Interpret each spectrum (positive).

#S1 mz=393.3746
strong (>30%): 169.1220 [C10H17O2+]
medium (5-30%): 123.1164 [C9H15+] 149.0211 151.1104 [C10H15O+] 170.1255 357.3175
weak (<5%): 81.0688 109.1004
ID: C26H49O2+; most likely C26H48O2 as [M+H]+. No structure assigned. Class: Fatty Acyls. It comes off at 19.3 min.

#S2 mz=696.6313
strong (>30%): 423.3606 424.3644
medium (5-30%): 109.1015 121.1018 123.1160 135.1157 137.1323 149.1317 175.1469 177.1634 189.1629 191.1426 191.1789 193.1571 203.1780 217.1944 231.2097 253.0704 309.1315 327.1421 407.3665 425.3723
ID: Tentative composition C39H84NO8+. What was isolated is the M+2 isotope of that ion. It comes off at 19.3 min.

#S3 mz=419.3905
strong (>30%): 169.1216 [C10H17O2+]
medium (5-30%): 123.1158 [C9H15+] 141.0910 [C8H13O2+] 151.1112 [C10H15O+] 170.1250 419.3902 [precursor]
weak (<5%): 81.0702 95.0854 97.1015 [C7H13+] 123.0802 149.0224
ID: C28H51O2+; most likely C28H50O2 as [M+H]+. No structure assigned. It comes off at 19.3 min.
Chance of each structure for C28H50O2 [M+H]+: [(Z)-octadec-9-enyl] 3-cyclohexyl-2-methylprop-2-enoate, CCCCCCCCC=CCCCCCCCCOC(=O)C(C)=CC1CCCCC1 16% | CCCCCCCCC=CCCCCCCCCOC(=O)C1C(C=C(C)C)C1(C)C (in silico) 9% | none of these 75%

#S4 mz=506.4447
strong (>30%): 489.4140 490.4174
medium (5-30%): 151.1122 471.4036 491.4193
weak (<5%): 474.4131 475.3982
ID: Mass differences fit NH3 to 489.4140. Ranked ion formulas (unconfirmed): C28H60NO6+ (93% of fragment height). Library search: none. It comes off at 19.3 min.

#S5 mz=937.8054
strong (>30%): 409.3824 [C30H49+] 410.3856
medium (5-30%): 149.1317 [C11H17+] 191.1785 [C14H23+] 205.1946 [C15H25+] 217.1947 [C16H25+] 219.2101 [C16H27+] 469.4034 [C32H53O2+]
weak (<5%): 109.1007 [C8H13+] 192.1818 203.1785 [C15H23+] 411.3891
ID: Tentative composition C64H105O4+. It comes off at 19.3 min.
Chance of each structure for C32H52O2 [2M+H]+: CC(=O)OC1CCC2(C)C(CCC3(C)C2CC=C2C4C(C)C(C)CCC4(C)CCC23C)C1(C)C 9% | beta-amyrin acetate, CC(=O)OC1CCC2(C)C(CCC3(C)C2CC=C2C4CC(C)(C)CCC4(C)CCC23C)C1(C)C 6% | none of these 85%

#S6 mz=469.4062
strong (>30%): 191.1783 [C14H23+] 205.1951 [C15H25+] 219.2104 [C16H27+] 409.3815 [C30H49+ (C2H4O2 lost)] 469.4027 [precursor]
medium (5-30%): 95.0858 [C7H11+] 109.1007 [C8H13+] 123.1153 [C9H15+] 135.1154 [C10H15+] 149.1321 [C11H17+] 163.1464 [C12H19+] 189.1636 [C14H21+] 192.1830 203.1789 [C15H23+] 206.1990 217.1933 [C16H25+] 220.2141 410.3868 433.2948 434.2981
weak (<5%): 147.1166 [C11H15+] 177.1597
ID: C32H53O2+; most likely C32H52O2 as [M+H]+. No structure assigned. Class: Prenol lipids. It comes off at 19.5 min.
Chance of each structure for C32H52O2 [M+H]+: beta-amyrin acetate, CC(=O)OC1CCC2(C)C(CCC3(C)C2CC=C2C4CC(C)(C)CCC4(C)CCC23C)C1(C)C 7% | CC(=O)OC1CCC2(C)C(CCC3(C)C2CC=C2C4C(C)C(C)CCC4(C)CCC23C)C1(C)C 7% | none of these 86%

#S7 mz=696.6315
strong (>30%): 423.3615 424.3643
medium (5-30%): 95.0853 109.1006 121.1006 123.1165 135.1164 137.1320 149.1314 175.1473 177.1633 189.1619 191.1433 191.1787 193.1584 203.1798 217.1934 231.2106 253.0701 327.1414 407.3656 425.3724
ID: Ranked ion formulas (unconfirmed): C46H82NO3+ (96% of fragment height). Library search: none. It comes off at 19.3 min.

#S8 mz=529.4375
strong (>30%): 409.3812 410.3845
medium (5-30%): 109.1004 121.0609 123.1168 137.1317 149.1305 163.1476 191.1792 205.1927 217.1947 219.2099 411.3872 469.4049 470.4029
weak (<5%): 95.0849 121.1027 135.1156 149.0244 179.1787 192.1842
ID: Ranked ion formulas (unconfirmed): C33H57N2O3+ (97% of fragment height). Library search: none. It comes off at 19.2 min.

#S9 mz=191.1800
strong (>30%): 191.1799 [precursor]
medium (5-30%): 81.0689 [C6H9+] 95.0875 97.1018 [C7H13+ (C7H10 lost)] 107.0860 [C8H11+ (C6H12 lost)] 109.1004 [C8H13+ (C6H10 lost)] 121.0979 135.1163 [C10H15+ (C4H8 lost)] 149.1267
weak (<5%): 83.0864 [C6H11+] 93.0001 93.0710 [C7H9+ (C7H14 lost)] 106.8809 108.0927 124.1181 133.9641 147.1176 [C11H15+ (C3H8 lost)]
ID: The ion is C14H23+. May be an in-source fragment. It comes off at 19.2 min.

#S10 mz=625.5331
strong (>30%): 409.3829 410.3884
medium (5-30%): 107.0476 [C7H7O+] 107.0832 109.1000 [C8H13+] 121.1013 [C9H13+] 123.1156 [C9H15+] 133.0645 [C9H9O+] 135.1169 [C10H15+] 137.1321 [C10H17+] 163.1511 164.1538 175.1113 [C12H15O+] 177.1614 191.1814 201.1226 [C9H17N2O3+] 217.1940 [C16H25+] 229.1931 231.2097 [C17H27+] 271.2444 [C20H31+] 411.3908 577.3869
ID: Tentative composition C40H69N2O3+. This ion alone may not settle the call. It comes off at 19.4 min.

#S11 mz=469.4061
strong (>30%): 191.1788 [C14H23+] 219.2106 [C16H27+] 409.3821 [C30H49+ (C2H4O2 lost)] 469.4035 [precursor]
medium (5-30%): 95.0847 [C7H11+] 109.1009 [C8H13+] 123.1161 [C9H15+] 135.1159 [C10H15+] 149.1326 [C11H17+] 163.1477 [C12H19+] 189.1611 [C14H21+] 192.1817 203.1774 [C15H23+] 205.1943 [C15H25+] 217.1941 [C16H25+] 220.2113 231.2104 [C17H27+] 410.3835 433.2962 434.3015 435.2964
weak (<5%): 177.1618 [C13H21+]
ID: C32H53O2+; most likely C32H52O2 as [M+H]+. No structure assigned. Class: Prenol lipids. It comes off at 19.5 min.
Chance of each structure for C32H52O2 [M+H]+: beta-amyrin acetate, CC(=O)OC1CCC2(C)C(CCC3(C)C2CC=C2C4CC(C)(C)CCC4(C)CCC23C)C1(C)C 7% | CC(=O)OC1CCC2(C)C(CCC3(C)C2CC=C2C4C(C)C(C)CCC4(C)CCC23C)C1(C)C 7% | none of these 86%

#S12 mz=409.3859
strong (>30%): 205.1945 [C15H25+] 409.3829 [precursor]
medium (5-30%): 95.0854 [C7H11+] 109.1006 [C8H13+] 121.1005 [C9H13+] 123.1162 [C9H15+] 135.1167 [C10H15+] 137.1319 [C10H17+] 141.0909 149.1319 [C11H17+] 163.1476 [C12H19+] 177.1630 [C13H21+] 179.1785 [C13H23+] 189.1636 [C14H21+] 191.1790 [C14H23+] 203.1790 [C15H23+] 217.1942 [C16H25+] 219.2095 [C16H27+] 229.1948 [C17H25+] 231.2094 [C17H27+] 257.2246 [C19H29+] 271.2410 [C20H31+]
ID: Tentative composition C30H49+. This scan alone may not settle the call. It comes off at 19.5 min.

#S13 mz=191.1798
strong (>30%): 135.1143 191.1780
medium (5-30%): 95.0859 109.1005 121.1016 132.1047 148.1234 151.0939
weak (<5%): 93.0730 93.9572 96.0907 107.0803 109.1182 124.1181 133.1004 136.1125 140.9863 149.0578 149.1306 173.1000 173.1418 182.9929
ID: The ion is C14H23+. This scan alone may not settle the call. It comes off at 19.3 min.

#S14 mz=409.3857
strong (>30%): 149.1320 [C11H17+] 191.1792 [C14H23+] 205.1945 [C15H25+] 217.1943 [C16H25+] 409.3820 [precursor]
medium (5-30%): 81.0703 [C6H9+] 95.0852 [C7H11+] 107.0850 [C8H11+] 109.1008 [C8H13+] 121.1008 [C9H13+] 123.1167 [C9H15+] 135.1161 [C10H15+] 137.1317 [C10H17+] 141.0904 161.1326 [C12H17+] 163.1476 [C12H19+] 177.1627 [C13H21+] 189.1632 [C14H21+] 192.1818 203.1792 [C15H23+] 206.1974 219.2099 [C16H27+]
ID: The ion is C30H49+. This scan alone may not settle the call. It comes off at 19.4 min.

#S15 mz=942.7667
strong (>30%): 762.6962 [C48H92NO5+] 763.6991 [C52H91O3+]
medium (5-30%): 744.6857 [C48H90NO4+] 745.6879 764.7004 924.7493 [C54H102NO10+ (H2O lost)] 925.7468
ID: Tentatively the lipid HexCer 48:2;O5 (C54H103NO11, [M+H]+). It comes off at 19.4 min.

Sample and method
Mass spectrometer: Maxis II q-TOF
Preparation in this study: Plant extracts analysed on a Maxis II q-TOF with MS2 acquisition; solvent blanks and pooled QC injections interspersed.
Run type: pooled QC
Project: Various plant parts
Accession: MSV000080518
